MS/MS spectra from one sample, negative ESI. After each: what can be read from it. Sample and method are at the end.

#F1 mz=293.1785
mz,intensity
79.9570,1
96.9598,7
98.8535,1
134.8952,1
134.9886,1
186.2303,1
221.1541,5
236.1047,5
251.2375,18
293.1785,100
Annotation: Composition C14H29O4S-; not identified further. RT = 333 s Energy setting: 30.

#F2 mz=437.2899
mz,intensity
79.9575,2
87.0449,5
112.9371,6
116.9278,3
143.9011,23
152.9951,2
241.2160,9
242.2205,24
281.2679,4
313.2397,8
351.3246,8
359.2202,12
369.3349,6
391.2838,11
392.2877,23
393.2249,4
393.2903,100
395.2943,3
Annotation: Composition C25H41O6-; not identified further. This scan alone may not settle the call. Much of the strong signal is not assigned to this ion. RT = 333 s Energy setting: 30.

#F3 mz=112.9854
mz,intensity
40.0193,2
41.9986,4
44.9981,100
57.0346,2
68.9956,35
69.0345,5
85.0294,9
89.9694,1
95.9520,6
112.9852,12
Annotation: Composition C2F3O2-; not identified further. Much of the strong signal is not assigned to this ion. RT = 334 s Energy setting: 30.

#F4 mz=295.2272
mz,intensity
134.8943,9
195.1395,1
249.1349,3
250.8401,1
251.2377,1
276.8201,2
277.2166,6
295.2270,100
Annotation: Composition C18H31O3-; not identified further. RT = 334 s Energy setting: 30.

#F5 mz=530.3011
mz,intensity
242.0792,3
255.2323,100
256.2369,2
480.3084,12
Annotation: Likely the lipid LPC 16:0 (C24H50NO7P, [M+Cl]-). RT = 335 s Energy setting: 30.
Peaks:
255.2323 C16H31O2-

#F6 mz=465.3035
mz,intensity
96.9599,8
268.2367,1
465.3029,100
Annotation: [M-H]- of C27H46O4S; probably cholesterol sulfate, CC(C)CCCC(C)C1CCC2C3CC=C4CC(OS(=O)(=O)O)CCC4(C)C3CCC12C or a near isomer. This scan alone may not settle the call. RT = 335 s Energy setting: 30.
Peaks:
465.3029 C27H45O4S- precursor
96.9599 HO4S-
Chance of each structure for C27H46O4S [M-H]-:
cholesterol sulfate, CC(C)CCCC(C)C1CCC2C3CC=C4CC(OS(=O)(=O)O)CCC4(C)C3CCC12C (28%)
other (72%)

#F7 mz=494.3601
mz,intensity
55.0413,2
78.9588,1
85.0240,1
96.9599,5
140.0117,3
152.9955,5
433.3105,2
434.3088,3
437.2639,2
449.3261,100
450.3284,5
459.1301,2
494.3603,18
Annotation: Tentatively the lipid LPE O-20:0 (C25H54NO6P, [M-H]-). RT = 335 s Energy setting: 30.
Peaks:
494.3603 C25H53NO6P- precursor
152.9955 C3H6O5P-

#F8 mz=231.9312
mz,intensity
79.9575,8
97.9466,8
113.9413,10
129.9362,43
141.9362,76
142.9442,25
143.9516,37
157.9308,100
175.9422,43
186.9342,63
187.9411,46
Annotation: Reads as inorganic or metal-containing ion. RT = 335 s Energy setting: 30.

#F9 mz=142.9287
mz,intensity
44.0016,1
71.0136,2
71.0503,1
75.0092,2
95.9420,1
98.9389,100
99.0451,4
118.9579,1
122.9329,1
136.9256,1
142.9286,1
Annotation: Reads as inorganic or metal-containing ion. RT = 335 s Energy setting: 30.

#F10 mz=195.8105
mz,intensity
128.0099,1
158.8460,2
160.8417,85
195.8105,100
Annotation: Reads as inorganic or metal-containing ion. This scan alone may not settle the call. RT = 335 s Energy setting: 30.

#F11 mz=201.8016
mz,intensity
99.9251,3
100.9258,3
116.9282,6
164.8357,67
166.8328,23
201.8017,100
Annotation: Reads as inorganic or metal-containing ion. RT = 336 s Energy setting: 30.

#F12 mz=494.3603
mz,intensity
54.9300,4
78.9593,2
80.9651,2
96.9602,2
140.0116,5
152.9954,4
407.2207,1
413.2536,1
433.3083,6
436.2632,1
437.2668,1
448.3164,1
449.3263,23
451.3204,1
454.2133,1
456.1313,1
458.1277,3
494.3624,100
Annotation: Tentatively the lipid LPE O-20:0 (C25H54NO6P, [M-H]-). RT = 336 s Energy setting: 30.
Peaks:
494.3624 C25H53NO6P- precursor
433.3083 C23H46O5P- (C2H7NO lost)
152.9954 C3H6O5P-
140.0116 C2H7NO4P-
78.9593 O3P-

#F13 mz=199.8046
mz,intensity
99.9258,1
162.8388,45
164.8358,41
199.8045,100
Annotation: Reads as inorganic or metal-containing ion. This scan alone may not settle the call. RT = 336 s Energy setting: 30.

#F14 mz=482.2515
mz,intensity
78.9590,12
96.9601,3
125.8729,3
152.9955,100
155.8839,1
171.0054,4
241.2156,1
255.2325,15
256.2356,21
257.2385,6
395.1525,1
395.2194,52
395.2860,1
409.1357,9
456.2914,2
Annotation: Tentatively the lipid LPS 15:0 (C21H42NO9P, [M-H]-). RT = 336 s Energy setting: 30.
Peaks:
395.2194 C18H36O7P- (C3H5NO2 lost)
255.2325 C16H31O2-
152.9955 C3H6O5P-
78.9590 O3P-

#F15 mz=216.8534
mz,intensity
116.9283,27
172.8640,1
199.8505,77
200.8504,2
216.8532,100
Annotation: Reads as inorganic or metal-containing ion. RT = 337 s Energy setting: 30.

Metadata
Organism or sample type: Mus musculus
Mass spectrometer: Thermo Orbitrap Exploris 120
Preparation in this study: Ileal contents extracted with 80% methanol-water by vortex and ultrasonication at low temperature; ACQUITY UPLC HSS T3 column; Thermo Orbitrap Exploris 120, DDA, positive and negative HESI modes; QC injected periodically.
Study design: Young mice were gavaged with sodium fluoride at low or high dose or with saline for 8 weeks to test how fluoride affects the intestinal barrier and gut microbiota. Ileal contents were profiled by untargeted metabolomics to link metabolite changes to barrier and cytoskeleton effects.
This injection: dose: 12 mg/kg; time: 8 weeks; treatment: sodium fluoride (gavage); extract: 80% methanol-water; material: ileal contents; strain: C57BL/6J
Data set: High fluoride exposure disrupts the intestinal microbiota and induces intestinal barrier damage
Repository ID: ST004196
